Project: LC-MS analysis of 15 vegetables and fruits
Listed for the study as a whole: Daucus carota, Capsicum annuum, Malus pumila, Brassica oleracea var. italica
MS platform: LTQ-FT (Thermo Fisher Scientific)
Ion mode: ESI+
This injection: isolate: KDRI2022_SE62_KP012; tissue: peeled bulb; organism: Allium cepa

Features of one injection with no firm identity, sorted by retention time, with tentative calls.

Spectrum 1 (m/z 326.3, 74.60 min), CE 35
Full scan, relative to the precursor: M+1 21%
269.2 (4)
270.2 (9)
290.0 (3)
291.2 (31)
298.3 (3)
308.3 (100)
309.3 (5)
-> Tentative composition C20H40NO2+. The call may need more than this one scan. (p = 0.82)

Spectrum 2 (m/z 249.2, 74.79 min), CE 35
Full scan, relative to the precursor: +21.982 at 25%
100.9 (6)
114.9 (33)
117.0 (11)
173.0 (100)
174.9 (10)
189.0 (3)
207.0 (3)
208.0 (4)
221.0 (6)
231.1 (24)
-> Tentative composition C13H29O4+. The call may need more than this one scan.

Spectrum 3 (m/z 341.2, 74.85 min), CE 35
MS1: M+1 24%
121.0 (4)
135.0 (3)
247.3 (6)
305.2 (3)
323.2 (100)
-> Tentative composition C23H33O2+. The call may need more than this one scan.

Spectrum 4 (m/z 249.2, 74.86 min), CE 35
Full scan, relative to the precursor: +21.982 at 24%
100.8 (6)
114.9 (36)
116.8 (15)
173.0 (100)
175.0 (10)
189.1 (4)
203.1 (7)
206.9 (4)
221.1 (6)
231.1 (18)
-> Tentative composition C13H29O4+. The call may need more than this one scan.

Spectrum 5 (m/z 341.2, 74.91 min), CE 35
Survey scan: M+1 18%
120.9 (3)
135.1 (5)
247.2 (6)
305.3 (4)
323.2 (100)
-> Tentative composition C23H33O2+. The call may need more than this one scan.

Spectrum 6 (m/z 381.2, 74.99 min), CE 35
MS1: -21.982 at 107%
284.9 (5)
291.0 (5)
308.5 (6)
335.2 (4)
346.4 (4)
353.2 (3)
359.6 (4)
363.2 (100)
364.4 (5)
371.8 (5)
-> Tentative composition C25H33O3+. The call may need more than this one scan.

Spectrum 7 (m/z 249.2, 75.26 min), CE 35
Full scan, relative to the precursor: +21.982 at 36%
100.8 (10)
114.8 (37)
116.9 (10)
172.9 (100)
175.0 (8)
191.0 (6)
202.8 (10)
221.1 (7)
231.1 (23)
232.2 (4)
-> Tentative composition C13H29O4+. The call may need more than this one scan.

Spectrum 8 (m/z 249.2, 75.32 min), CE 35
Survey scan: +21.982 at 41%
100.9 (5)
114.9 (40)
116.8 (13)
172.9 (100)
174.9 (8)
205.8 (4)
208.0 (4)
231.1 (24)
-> Tentative composition C13H29O4+. The call may need more than this one scan.

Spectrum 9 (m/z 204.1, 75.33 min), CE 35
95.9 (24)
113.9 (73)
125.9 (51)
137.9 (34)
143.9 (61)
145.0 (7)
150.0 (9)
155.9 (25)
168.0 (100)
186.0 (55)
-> Tentative composition C8H14NO5+. The call may need more than this one scan.

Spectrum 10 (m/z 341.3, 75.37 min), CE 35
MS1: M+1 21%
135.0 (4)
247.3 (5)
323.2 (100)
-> Tentative composition C23H33O2+. The call may need more than this one scan.

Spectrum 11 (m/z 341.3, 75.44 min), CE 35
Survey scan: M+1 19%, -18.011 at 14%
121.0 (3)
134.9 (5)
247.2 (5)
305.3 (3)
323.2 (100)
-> Tentative composition C23H33O2+. The call may need more than this one scan.

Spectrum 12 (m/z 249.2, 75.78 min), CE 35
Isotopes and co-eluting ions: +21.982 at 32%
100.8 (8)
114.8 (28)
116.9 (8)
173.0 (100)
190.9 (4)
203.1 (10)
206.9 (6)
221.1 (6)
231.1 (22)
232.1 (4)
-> Tentative composition C13H29O4+. The call may need more than this one scan.

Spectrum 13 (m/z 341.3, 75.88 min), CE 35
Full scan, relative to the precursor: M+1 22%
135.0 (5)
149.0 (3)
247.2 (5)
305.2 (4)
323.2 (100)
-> Tentative composition C23H33O2+. The call may need more than this one scan.

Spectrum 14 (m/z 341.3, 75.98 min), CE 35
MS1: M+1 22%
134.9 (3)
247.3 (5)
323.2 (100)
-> Tentative composition C23H33O2+. The call may need more than this one scan.

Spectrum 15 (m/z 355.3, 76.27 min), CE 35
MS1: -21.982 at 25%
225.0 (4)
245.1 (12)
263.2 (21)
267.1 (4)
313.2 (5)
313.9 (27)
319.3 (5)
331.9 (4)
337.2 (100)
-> Tentative composition C21H39O4+. The call may need more than this one scan.

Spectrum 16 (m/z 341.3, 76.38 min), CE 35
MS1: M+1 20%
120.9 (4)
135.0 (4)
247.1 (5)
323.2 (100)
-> Tentative composition C23H33O2+. The call may need more than this one scan. (p = 0.80)

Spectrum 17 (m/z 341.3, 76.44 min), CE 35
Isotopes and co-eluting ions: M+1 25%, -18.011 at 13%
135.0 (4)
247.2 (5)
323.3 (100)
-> Tentative composition C23H33O2+. The call may need more than this one scan.

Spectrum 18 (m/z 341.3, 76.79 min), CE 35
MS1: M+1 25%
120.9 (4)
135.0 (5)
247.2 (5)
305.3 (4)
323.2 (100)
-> Tentative composition C23H33O2+. The call may need more than this one scan.

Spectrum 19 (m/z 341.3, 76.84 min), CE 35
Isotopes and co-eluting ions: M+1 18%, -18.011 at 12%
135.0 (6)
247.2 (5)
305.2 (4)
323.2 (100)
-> Tentative composition C23H33O2+. The call may need more than this one scan.

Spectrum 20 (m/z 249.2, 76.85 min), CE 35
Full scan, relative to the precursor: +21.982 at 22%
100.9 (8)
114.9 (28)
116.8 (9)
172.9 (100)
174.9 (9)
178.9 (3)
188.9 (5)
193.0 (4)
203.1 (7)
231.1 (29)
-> Tentative composition C13H29O4+. The call may need more than this one scan.

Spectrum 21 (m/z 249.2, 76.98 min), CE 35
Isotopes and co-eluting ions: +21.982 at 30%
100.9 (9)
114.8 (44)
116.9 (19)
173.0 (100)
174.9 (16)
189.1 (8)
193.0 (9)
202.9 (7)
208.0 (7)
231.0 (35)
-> Tentative composition C13H29O4+. The call may need more than this one scan.

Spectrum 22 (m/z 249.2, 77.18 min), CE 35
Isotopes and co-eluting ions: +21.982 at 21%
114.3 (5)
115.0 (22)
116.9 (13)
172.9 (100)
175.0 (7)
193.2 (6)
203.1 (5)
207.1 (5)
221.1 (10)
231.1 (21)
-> Tentative composition C13H29O4+. The call may need more than this one scan.

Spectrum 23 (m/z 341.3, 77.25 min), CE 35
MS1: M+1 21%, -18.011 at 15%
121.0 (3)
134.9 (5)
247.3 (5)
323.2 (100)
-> Tentative composition C23H33O2+. The call may need more than this one scan.

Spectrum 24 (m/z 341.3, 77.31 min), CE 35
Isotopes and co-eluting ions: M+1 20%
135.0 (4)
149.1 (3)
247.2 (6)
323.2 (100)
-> Tentative composition C23H33O2+. The call may need more than this one scan.

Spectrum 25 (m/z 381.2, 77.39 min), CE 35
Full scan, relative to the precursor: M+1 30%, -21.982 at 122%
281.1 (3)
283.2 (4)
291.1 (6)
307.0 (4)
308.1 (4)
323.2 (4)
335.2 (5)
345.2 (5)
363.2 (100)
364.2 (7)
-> Tentative composition C25H33O3+. The call may need more than this one scan.

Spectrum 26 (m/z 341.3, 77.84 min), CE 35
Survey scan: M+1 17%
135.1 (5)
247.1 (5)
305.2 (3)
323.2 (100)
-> Tentative composition C23H33O2+. The call may need more than this one scan.

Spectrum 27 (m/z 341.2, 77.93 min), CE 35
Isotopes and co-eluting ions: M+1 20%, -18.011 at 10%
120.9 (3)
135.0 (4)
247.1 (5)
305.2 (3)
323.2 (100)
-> Tentative composition C23H33O2+. The call may need more than this one scan.

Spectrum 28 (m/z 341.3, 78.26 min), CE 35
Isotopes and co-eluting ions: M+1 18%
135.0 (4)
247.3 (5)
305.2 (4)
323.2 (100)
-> Tentative composition C23H33O2+. The call may need more than this one scan.

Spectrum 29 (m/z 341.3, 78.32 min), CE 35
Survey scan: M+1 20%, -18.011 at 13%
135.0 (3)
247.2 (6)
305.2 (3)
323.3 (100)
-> Tentative composition C23H33O2+. The call may need more than this one scan.

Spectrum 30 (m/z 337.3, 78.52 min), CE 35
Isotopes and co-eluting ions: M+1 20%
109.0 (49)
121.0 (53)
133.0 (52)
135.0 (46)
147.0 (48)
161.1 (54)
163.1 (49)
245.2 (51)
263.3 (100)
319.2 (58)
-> Tentative composition C21H37O3+. The call may need more than this one scan.

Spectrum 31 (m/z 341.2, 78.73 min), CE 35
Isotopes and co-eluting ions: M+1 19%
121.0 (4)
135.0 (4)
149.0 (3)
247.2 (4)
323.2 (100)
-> Tentative composition C23H33O2+. The call may need more than this one scan.

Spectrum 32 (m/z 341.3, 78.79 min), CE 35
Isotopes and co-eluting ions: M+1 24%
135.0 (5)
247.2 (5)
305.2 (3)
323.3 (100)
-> Tentative composition C23H33O2+. The call may need more than this one scan.

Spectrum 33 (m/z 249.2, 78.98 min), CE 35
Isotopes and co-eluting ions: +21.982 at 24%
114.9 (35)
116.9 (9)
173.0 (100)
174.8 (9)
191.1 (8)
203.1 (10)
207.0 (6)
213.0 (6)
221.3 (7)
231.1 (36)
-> Tentative composition C13H29O4+. The call may need more than this one scan.

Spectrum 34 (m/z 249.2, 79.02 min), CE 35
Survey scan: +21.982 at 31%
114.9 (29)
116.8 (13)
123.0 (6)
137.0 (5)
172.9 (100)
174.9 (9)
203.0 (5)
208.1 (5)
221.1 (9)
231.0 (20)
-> Tentative composition C13H29O4+. The call may need more than this one scan.
